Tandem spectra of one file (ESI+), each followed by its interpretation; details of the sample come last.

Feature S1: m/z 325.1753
VS > 50 %: m/z 100.0756 [C5H10NO+]	120.0808 [C8H10N+]
S 20–50 %: m/z 160.0969 [C7H14NO3+]	166.0863 [C9H12NO2+]
M 5–20 %: m/z 86.0601 [C4H8NO+]	142.0863 [C7H12NO2+]
W ≤ 5 %: m/z 86.0965	89.0597	101.0789	121.0841	132.1019	195.1229
Assignment: C16H25N2O5+; most likely C16H24N2O5 as [M+H]+. No structure assigned. A better scan would help confirm this. Eluted at 29 s.

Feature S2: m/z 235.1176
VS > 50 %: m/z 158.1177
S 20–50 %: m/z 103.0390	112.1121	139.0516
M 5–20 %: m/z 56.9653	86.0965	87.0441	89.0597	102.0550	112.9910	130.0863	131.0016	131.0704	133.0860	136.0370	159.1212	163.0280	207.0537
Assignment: Tentative composition C10H19O6+. A better scan would help confirm this. Some main peaks are unassigned, so the spectrum may be mixed. Eluted at 36 s.

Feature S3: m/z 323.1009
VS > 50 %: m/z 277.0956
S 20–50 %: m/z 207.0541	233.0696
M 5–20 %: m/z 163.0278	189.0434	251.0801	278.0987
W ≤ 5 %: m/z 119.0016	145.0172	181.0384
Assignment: Reads as metal adduct ion. Eluted at 36 s.

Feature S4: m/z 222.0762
VS > 50 %: m/z 130.0652 [C9H8N+ (C2H4O4 lost)]	176.0708 [C10H10NO2+ (CH2O2 lost)]	176.1070
S 20–50 %: m/z 132.0444 [C8H6NO+ (C3H6O3 lost)]	148.0757 [C9H10NO+ (C2H2O3 lost)]	158.0602 [C10H8NO+ (CH2O2 + H2O lost)]
M 5–20 %: m/z 84.9599	119.0731	120.0808 [C8H10N+]	139.0514	144.0808 [C10H10N+ (CH2O4 lost)]	153.0408	158.0965	177.0746	177.1106	204.0654 [C11H10NO3+ (H2O lost)]	204.0875	222.0755 [C11H12NO4+ precursor]
Assignment: C11H12NO4+; most likely C11H11NO4 as [M+H]+. No structure assigned. Eluted at 37 s.
Chance of each structure for C11H11NO4 [M+H]+: 2-(oxaldehydoylamino)-3-phenylpropanoic acid, O=CC(=O)NC(Cc1ccccc1)C(=O)O (0.15); other (0.85)

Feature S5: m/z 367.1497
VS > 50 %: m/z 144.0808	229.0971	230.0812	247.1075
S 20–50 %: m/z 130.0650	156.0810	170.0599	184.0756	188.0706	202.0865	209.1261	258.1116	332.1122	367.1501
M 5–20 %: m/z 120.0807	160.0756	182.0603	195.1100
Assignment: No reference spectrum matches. Formula candidates: C17H23N2O7+ (97% of fragment height). If right, neutral C17H22N2O7, [M+H]+. Assuming C17H23N2O7+: assigned ions: 332.1122 C17H18NO6+, 258.1116 C15H16NO3+, 247.1075 C13H15N2O3+, 230.0812 C13H12NO3+, 229.0971 C13H13N2O2+, 202.0865 C12H12NO2+, 188.0706 C11H10NO2+, 184.0756 C12H10NO+, 182.0603 C12H8NO+, 170.0599 C11H8NO+, 160.0756 C10H10NO+, 156.0810 C11H10N+, 144.0808 C10H10N+, 130.0650 C9H8N+, 120.0807 C8H10N+. Neutral losses: H2O + NH3 to 332.1122. Eluted at 33 s.

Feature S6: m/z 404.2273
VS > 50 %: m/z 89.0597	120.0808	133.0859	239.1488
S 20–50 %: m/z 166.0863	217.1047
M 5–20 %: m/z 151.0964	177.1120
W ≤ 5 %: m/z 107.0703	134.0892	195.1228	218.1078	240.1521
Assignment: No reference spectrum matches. No confident formula. Low-mass fragments fit 120.0808 C8H10N+, 89.0597 C4H9O2+. Often a marker: 120.0808 (phenylalanine immonium), 89.0597 (polyethylene glycol unit); isomers are possible. Eluted at 34 s.

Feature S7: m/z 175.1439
VS > 50 %: m/z 86.0965 [C5H12N+ (C3H7NO2 lost)]	102.0550 [C4H8NO2+ (C4H11N lost)]	129.1022 [C6H13N2O+ (C2H6O lost)]	175.1441 [C8H19N2O2+ precursor]
S 20–50 %: m/z 69.0702 [C5H9+]	112.0757 [C6H10NO+ (C2H9NO lost)]	125.0025	130.0652	130.0863 [C6H12NO2+ (C2H7N lost)]	158.1177 [C8H16NO2+ (NH3 lost)]
M 5–20 %: m/z 56.9653	74.0239 [C2H4NO2+]	83.0493 [C5H7O+ (C3H12N2O lost)]	84.9598	87.0441 [C4H7O2+ (C4H12N2 lost)]	101.0598 [C5H9O2+ (C3H10N2 lost)]	146.0412	158.0601
Assignment: C8H19N2O2+; most likely C8H18N2O2 as [M+H]+. No structure assigned. Eluted at 36 s.
Chance of each structure for C8H18N2O2 [M+H]+: ethyl N-(5-aminopentyl)carbamate, CCOC(=O)NCCCCCN (0.13); CC(O)C(=O)NCCCCCN (in silico) (0.07); other (0.80)

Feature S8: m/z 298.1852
VS > 50 %: m/z 103.0389 [C4H7O3+]	133.0859	207.1227 [C9H19O5+ (C3H9NO2 lost)]	234.1124	253.1279 [C10H21O7+ (C2H7N lost)]	262.1071	276.0751	280.1174
S 20–50 %: m/z 87.0441 [C4H7O2+]	89.0597 [C4H9O2+]	120.0807	121.0859 [C5H13O3+]	131.0701 [C6H11O3+]	235.1174 [C10H19O6+ (C2H9NO lost)]
M 5–20 %: m/z 132.0808	147.0652 [C6H11O4+]	216.1020	258.0646
Assignment: Composition C12H28NO7+; not identified further. A better scan would help confirm this. Eluted at 33 s.

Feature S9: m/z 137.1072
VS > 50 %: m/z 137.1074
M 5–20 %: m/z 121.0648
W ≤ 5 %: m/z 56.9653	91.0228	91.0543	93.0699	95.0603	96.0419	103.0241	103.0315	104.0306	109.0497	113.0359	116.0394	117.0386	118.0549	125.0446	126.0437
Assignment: Tentative composition C8H13N2+. Eluted at 30 s.

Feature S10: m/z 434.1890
VS > 50 %: m/z 434.1892 [C17H32N5O4S2+ precursor]
S 20–50 %: m/z 169.0972 [C8H13N2O2+]	201.0692
M 5–20 %: m/z 70.0655 [C4H8N+]	72.0811 [C4H10N+]	120.0809 [C8H10N+]	127.0866 [C6H11N2O+]	306.1298 [C12H24N3O2S2+]	323.1568 [C12H27N4O2S2+]	416.1783 [C17H30N5O3S2+ (H2O lost)]
W ≤ 5 %: m/z 112.0394 [C5H6NO2+]	112.1121 [C7H14N+]	166.0862 [C9H12NO2+]	183.1127 [C9H15N2O2+]	235.0570	240.1706 [C12H22N3O2+]	257.1970 [C12H25N4O2+]	272.1424 [C12H22N3O2S+]
Assignment: C17H32N5O4S2+; most likely C17H31N5O4S2 as [M+H]+. No structure assigned. Eluted at 29 s.

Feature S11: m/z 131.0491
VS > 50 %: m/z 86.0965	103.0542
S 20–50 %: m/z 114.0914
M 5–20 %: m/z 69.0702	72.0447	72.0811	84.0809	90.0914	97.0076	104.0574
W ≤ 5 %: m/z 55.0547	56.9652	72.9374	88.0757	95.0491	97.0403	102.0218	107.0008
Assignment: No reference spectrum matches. No confident formula. Neutral losses: CO to 103.0542. Low-mass fragments fit 103.0542 C8H7+, 84.0809 C5H10N+, 69.0702 C5H9+. Eluted at 32 s.

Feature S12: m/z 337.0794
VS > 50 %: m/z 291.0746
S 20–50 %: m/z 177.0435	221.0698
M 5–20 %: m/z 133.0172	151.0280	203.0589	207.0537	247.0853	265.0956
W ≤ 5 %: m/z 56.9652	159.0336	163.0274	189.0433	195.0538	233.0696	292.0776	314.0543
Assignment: Reads as metal adduct ion. Eluted at 34 s.

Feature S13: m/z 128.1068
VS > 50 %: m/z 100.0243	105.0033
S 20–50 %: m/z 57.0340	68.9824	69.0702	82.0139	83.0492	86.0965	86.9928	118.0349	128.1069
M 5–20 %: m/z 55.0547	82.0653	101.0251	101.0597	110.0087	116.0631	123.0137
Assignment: Tentative composition C7H14NO+. May be an in-source fragment. Some main peaks are unassigned, so the spectrum may be mixed. Eluted at 31 s.

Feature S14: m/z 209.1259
VS > 50 %: m/z 209.1261 [C9H18N2NaO2+ precursor]
S 20–50 %: m/z 87.0441 [C4H7O2+]	103.0389
M 5–20 %: m/z 59.0496 [C3H7O+]	77.0599 [C3H9O2+]	89.0597	103.0753 [C5H11O2+]	163.0965
W ≤ 5 %: m/z 84.9599	104.0422	107.0703	121.0646 [C8H9O+ (CH9N2NaO lost)]	131.0701	133.0858	184.9689	186.9649	191.0919	203.9380
Assignment: Tentative composition C9H18N2NaO2+. Eluted at 34 s.

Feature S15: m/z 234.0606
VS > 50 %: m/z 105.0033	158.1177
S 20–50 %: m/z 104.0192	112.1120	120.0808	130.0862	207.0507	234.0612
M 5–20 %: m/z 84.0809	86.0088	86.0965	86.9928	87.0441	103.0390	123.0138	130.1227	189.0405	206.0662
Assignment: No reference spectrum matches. No confident formula. Neutral losses: HCN to 207.0507. Low-mass fragments fit 130.0862 C6H12NO2+, 103.0390 C4H7O3+, 87.0441 C4H7O2+. Eluted at 30 s.

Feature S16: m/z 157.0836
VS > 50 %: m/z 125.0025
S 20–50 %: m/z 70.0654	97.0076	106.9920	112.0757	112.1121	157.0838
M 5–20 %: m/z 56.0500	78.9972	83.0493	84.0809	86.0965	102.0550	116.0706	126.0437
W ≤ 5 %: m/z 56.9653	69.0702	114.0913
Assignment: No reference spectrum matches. No confident formula. Low-mass fragments fit 116.0706 C5H10NO2+, 112.0757 C6H10NO+, 102.0550 C4H8NO2+, 84.0809 C5H10N+, 83.0493 C5H7O+. Eluted at 32 s.

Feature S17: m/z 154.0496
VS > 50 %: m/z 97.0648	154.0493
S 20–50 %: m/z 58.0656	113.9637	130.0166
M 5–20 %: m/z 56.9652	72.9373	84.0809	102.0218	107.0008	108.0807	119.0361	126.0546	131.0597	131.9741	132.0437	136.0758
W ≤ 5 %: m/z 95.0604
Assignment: Tentative composition C7H8NO3+. Some main peaks are unassigned, so the spectrum may be mixed. Eluted at 34 s.

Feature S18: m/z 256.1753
VS > 50 %: m/z 89.0597 [C4H9O2+]	133.0859
S 20–50 %: m/z 239.1489 [C10H23O6+ (NH3 lost)]
M 5–20 %: m/z 177.1121 [C8H17O4+ (C2H9NO2 lost)]
W ≤ 5 %: m/z 90.0630	134.0892	151.0965 [C6H15O4+]	195.1225	240.1522
Assignment: [M+NH4]+ of C10H22O6; probably pentaethylene glycol, OCCOCCOCCOCCOCCO or a near isomer. Eluted at 35 s.
Chance of each structure for C10H22O6 [M+NH4]+: pentaethylene glycol, OCCOCCOCCOCCOCCO (0.46); other (0.54)

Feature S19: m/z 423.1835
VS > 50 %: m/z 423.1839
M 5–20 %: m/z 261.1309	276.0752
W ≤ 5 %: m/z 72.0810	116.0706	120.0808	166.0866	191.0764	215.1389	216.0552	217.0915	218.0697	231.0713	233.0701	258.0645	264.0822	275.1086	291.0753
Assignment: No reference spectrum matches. No confident formula. Neutral losses: C6H10O5 to 261.1309. Low-mass fragments fit 120.0808 C8H10N+, 116.0706 C5H10NO2+, 72.0810 C4H10N+. Eluted at 31 s.

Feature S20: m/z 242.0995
VS > 50 %: m/z 242.0999 [C9H17NNaO5+ precursor]
M 5–20 %: m/z 89.0597 [C4H9O2+]	112.0369 [C3H7NNaO2+]	153.0405	153.0523 [C6H10NaO3+ (C3H7NO2 lost)]	218.9837	224.0895 [C9H15NNaO4+ (H2O lost)]
W ≤ 5 %: m/z 87.0442 [C4H7O2+]	90.0630	103.0390 [C4H7O3+]	133.0858	139.0510	161.0648	175.0965 [C8H15O4+ (CH2NNaO lost)]	196.1259	197.1278	200.0768	218.0874
Assignment: Tentatively pantothenic acid, CC(C)(CO)C(O)C(=O)NCCC(=O)O (C9H17NO5, [M+Na]+). Eluted at 33 s.
Chance of each structure for C9H17NO5 [M+Na]+: pantothenic acid, CC(C)(CO)C(O)C(=O)NCCC(=O)O (0.58); other (0.42)

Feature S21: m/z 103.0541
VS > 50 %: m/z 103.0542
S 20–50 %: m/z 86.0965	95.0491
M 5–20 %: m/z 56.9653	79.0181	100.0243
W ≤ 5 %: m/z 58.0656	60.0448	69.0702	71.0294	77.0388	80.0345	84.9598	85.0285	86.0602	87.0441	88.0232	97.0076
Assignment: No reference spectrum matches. No confident formula. Low-mass fragments fit 77.0388 C6H5+. Eluted at 30 s.

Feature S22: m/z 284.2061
VS > 50 %: m/z 89.0597 [C4H9O2+]	133.0859	239.1489 [C10H23O6+ (C2H7N lost)]
M 5–20 %: m/z 56.0500	151.0965 [C6H15O4+]	177.1121	240.1524
W ≤ 5 %: m/z 90.0628	103.0391	107.0703	195.1227 [C8H19O5+ (C4H11NO lost)]
Assignment: Tentatively 3,6,9,12,15-Pentaoxaheptadecan-1-ol, CCOCCOCCOCCOCCOCCO (C12H26O6, [M+NH4]+). Eluted at 35 s.
Chance of each structure for C12H26O6 [M+NH4]+: 3,6,9,12,15-Pentaoxaheptadecan-1-ol, CCOCCOCCOCCOCCOCCO (0.55); other (0.45)

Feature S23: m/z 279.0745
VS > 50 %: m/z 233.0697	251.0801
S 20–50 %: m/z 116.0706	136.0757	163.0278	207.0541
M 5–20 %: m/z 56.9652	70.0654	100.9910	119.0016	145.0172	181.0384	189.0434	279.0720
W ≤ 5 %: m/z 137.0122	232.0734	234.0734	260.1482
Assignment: Reads as metal adduct ion. Eluted at 32 s.

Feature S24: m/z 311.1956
VS > 50 %: m/z 120.0808 [C8H10N+]	146.1176 [C7H16NO2+]
S 20–50 %: m/z 128.1070 [C7H14NO+]	166.0863 [C9H12NO2+]
M 5–20 %: m/z 72.0447 [C3H6NO+]	72.0811 [C4H10N+]	86.0965 [C5H12N+]	89.0598	104.1070 [C5H14NO+]	134.0270	195.1228	264.1228
W ≤ 5 %: m/z 70.0655 [C4H8N+]	88.0215	103.0390	118.0863 [C5H12NO2+]	133.0858	136.0756
Assignment: Tentative composition C16H27N2O4+. The call may need more than this one scan. Eluted at 31 s.

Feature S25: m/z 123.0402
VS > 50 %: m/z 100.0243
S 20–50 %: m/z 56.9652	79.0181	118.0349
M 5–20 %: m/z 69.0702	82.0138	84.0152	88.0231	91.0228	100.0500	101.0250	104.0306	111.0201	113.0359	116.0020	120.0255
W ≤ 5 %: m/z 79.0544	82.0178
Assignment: Likely magnesium adduct ion: MgC4H7N2O+. A better scan would help confirm this. Eluted at 33 s.

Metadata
Source: Homo sapiens
Instrument: Q Exactive
Study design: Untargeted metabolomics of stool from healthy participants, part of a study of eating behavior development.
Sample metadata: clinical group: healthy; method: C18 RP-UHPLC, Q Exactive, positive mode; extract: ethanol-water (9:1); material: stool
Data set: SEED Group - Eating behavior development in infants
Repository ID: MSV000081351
